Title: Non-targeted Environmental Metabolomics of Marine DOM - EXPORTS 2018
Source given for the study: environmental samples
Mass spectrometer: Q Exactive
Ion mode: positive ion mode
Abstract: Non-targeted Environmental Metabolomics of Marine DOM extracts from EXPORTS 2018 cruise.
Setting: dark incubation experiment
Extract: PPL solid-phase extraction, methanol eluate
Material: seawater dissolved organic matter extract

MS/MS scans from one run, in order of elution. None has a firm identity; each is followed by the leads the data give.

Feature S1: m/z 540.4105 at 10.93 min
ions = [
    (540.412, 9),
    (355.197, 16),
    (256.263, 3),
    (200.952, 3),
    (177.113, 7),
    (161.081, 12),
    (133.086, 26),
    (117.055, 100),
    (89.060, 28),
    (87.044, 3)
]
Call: [M+NH4]+ of C27H54O9; probably CCCCCCCCCCCCOCCOCCOCCOCCOCCOCCOCC(=O)OC or a near isomer.
Assigned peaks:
89.060 C4H9O2+
117.055 C5H9O3+
133.086 C6H13O3+
161.081 C7H13O4+
177.113 C8H17O4+
355.197 C15H31O9+
540.412 precursor
Structure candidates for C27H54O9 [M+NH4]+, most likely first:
CCCCCCCCCCCCOCCOCCOCCOCCOCCOCCOCC(=O)OC (74%)
other (26%)

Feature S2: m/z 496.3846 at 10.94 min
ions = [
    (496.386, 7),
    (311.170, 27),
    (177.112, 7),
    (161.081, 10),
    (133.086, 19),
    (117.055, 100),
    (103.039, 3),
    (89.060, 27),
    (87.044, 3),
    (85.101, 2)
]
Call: [M+NH4]+ of C25H50O8; probably CCCCCCCCCCCCOCCOCCOCCOCCOCCOCC(=O)OC or a near isomer. Class: Carboxylic acids and derivatives.
Assigned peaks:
89.060 C4H9O2+
117.055 C5H9O3+
133.086 C6H13O3+
161.081 C7H13O4+
177.112 C8H17O4+
311.170 C13H27O8+
496.386 precursor
Structure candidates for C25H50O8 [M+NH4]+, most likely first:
CCCCCCCCCCCCOCCOCCOCCOCCOCCOCC(=O)OC (73%)
other (27%)

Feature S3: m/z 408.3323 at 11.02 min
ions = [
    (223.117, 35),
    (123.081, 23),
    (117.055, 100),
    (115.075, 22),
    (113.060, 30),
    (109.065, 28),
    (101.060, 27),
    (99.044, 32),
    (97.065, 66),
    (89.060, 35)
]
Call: Tentatively methyl 2-[2-[2-(2-dodecoxyethoxy)ethoxy]ethoxy]acetate, CCCCCCCCCCCCOCCOCCOCCOCC(=O)OC or a related isomer (C21H42O6, [M+NH4]+). Class: Carboxylic acids and derivatives. A better scan would help confirm this.
Assigned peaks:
97.065 C6H9O+
99.044 C5H7O2+
101.060 C5H9O2+
109.065 C7H9O+
113.060 C6H9O2+
115.075 C6H11O2+
117.055 C5H9O3+
Structure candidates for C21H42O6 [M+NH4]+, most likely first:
methyl 2-[2-[2-(2-dodecoxyethoxy)ethoxy]ethoxy]acetate, CCCCCCCCCCCCOCCOCCOCCOCC(=O)OC (65%)
other (35%)

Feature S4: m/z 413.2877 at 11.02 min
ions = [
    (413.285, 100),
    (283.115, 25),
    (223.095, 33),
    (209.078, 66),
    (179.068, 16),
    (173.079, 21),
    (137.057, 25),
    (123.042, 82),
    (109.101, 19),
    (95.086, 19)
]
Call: Tentatively methyl 2-[2-[2-(2-dodecoxyethoxy)ethoxy]ethoxy]acetate, CCCCCCCCCCCCOCCOCCOCCOCC(=O)OC or a related isomer (C21H42O6, [M+Na]+). This ion alone may not settle the call.
Assigned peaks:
95.086 C7H11+
109.101 C8H13+
123.042 C5H8NaO2+
137.057 C6H10NaO2+
173.079 C6H14NaO4+
413.285 precursor

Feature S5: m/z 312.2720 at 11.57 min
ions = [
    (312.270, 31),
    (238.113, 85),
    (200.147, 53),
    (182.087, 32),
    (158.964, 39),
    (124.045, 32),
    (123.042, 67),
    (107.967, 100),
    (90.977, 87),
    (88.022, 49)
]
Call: No annotation.

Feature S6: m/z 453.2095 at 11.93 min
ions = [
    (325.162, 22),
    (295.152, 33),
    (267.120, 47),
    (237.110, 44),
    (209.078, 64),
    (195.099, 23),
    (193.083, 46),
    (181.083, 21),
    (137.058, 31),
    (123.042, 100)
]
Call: Ion C21H34NaO9+, likely [M+Na]+ of C21H34O9; structure open.
Assigned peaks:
123.042 C5H8NaO2+
137.058 C6H10NaO2+
181.083 C8H14NaO3+
193.083 C9H14NaO3+
195.099 C9H16NaO3+
209.078 C9H14NaO4+
237.110 C11H18NaO4+
267.120 C12H20NaO5+
295.152 C14H24NaO5+
325.162 C15H26NaO6+

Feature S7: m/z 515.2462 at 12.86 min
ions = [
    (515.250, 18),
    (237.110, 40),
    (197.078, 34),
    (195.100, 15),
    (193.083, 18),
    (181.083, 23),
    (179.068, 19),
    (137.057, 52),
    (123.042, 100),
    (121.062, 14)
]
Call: Ion C23H40NaO11+, likely [M+Na]+ of C23H40O11; structure open.
Assigned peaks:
121.062 C6H10NaO+
123.042 C5H8NaO2+
137.057 C6H10NaO2+
179.068 C8H12NaO3+
181.083 C8H14NaO3+
193.083 C9H14NaO3+
195.100 C9H16NaO3+
197.078 C8H14NaO4+
237.110 C11H18NaO4+
515.250 precursor
